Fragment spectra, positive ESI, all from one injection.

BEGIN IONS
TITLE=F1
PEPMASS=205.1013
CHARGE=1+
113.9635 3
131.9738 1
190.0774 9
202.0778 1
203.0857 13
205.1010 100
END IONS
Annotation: The ion is C16H13+. RT 4.3 min.

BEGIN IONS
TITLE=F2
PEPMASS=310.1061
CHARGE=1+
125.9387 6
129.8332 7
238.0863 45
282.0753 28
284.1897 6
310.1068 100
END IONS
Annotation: C18H16NO4+; most likely C18H15NO4 as [M+H]+. No structure assigned. RT 4.4 min.
Structure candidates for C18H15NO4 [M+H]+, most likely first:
- ethyl 4-(1,3-dioxo-4H-isoquinolin-2-yl)benzoate, CCOC(=O)c1ccc(N2C(=O)Cc3ccccc3C2=O)cc1 (35%)
- ethyl 2-(4-hydroxyphenyl)-4-oxoquinoline-1-carboxylate, CCOC(=O)n1c(-c2ccc(O)cc2)cc(=O)c2ccccc21 (8%)
- not listed (57%)
Assigned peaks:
- m/z 310.1068 C18H16NO4+ (precursor)
- m/z 282.0753 C16H12NO4+ (C2H4 lost)
- m/z 238.0863 C15H12NO2+ (C3H4O2 lost)

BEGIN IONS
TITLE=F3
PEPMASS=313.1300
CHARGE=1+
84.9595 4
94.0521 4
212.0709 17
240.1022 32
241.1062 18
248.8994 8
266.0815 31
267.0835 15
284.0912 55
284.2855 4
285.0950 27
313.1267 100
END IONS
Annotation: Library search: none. Ranked ion formulas (unconfirmed): C16H17N4O3+ 0.10. RT 4.5 min.

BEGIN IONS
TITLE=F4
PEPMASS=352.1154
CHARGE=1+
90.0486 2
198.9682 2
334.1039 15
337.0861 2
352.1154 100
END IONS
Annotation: C18H19NNaO5+; most likely C18H19NO5 as [M+Na]+. No structure assigned. This ion alone may not settle the call. RT 4.8 min.
Assigned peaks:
- m/z 352.1154 C18H19NNaO5+ (precursor)
- m/z 334.1039 C18H17NNaO4+ (H2O lost)

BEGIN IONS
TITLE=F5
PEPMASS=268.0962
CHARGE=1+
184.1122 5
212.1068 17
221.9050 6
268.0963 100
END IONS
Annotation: Best ion formula, uncertain: C16H14NO3+. RT 4.8 min.
Structure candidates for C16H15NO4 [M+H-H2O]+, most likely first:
- Coumarin 343, O=C(O)c1cc2cc3c4c(c2oc1=O)CCCN4CCC3 (30%)
- not listed (70%)
Assigned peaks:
- m/z 268.0963 C16H14NO3+ (precursor)
- m/z 212.1068 C14H14NO+ (C2O2 lost)
- m/z 184.1122 C13H14N+ (C3O3 lost)

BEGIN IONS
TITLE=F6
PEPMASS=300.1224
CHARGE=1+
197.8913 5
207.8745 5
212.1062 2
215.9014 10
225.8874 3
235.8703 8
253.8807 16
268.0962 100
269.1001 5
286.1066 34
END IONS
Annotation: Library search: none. Ranked ion formulas (unconfirmed): C17H18NO4+ 0.81. If right, neutral C17H17NO4, [M+H]+. Under C17H18NO4+: main product ions: 286.1066 C16H16NO4+, 268.0962 C16H14NO3+. Mass differences fit CH4O to 268.0962. RT 4.8 min.

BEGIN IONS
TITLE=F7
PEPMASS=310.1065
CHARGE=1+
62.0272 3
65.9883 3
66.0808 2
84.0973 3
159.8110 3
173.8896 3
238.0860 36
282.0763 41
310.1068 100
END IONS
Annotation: C18H16NO4+; most likely C18H15NO4 as [M+H]+. No structure assigned. RT 4.9 min.
Structure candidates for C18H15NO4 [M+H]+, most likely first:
- ethyl 4-(1,3-dioxo-4H-isoquinolin-2-yl)benzoate, CCOC(=O)c1ccc(N2C(=O)Cc3ccccc3C2=O)cc1 (43%)
- ethyl 2-(4-hydroxyphenyl)-4-oxoquinoline-1-carboxylate, CCOC(=O)n1c(-c2ccc(O)cc2)cc(=O)c2ccccc21 (13%)
- not listed (44%)
Assigned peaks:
- m/z 310.1068 C18H16NO4+ (precursor)
- m/z 282.0763 C16H12NO4+ (C2H4 lost)
- m/z 238.0860 C15H12NO2+ (C3H4O2 lost)

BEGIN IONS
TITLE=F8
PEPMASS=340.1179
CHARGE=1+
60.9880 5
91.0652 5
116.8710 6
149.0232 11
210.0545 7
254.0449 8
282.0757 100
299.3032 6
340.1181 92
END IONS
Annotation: Best ion formula, uncertain: C19H18NO5+. RT 5.0 min.
Assigned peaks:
- m/z 340.1181 C19H18NO5+ (precursor)
- m/z 282.0757 C16H12NO4+ (C3H6O lost)
- m/z 254.0449 C14H8NO4+ (C5H10O lost)
- m/z 210.0545 C13H8NO2+ (C6H10O3 lost)
- m/z 149.0232 C8H5O3+ (C11H13NO2 lost)

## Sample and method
MS platform: Q Exactive
Sample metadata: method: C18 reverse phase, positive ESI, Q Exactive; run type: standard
Project: ABX 3D Mouse Plates 17-21
MassIVE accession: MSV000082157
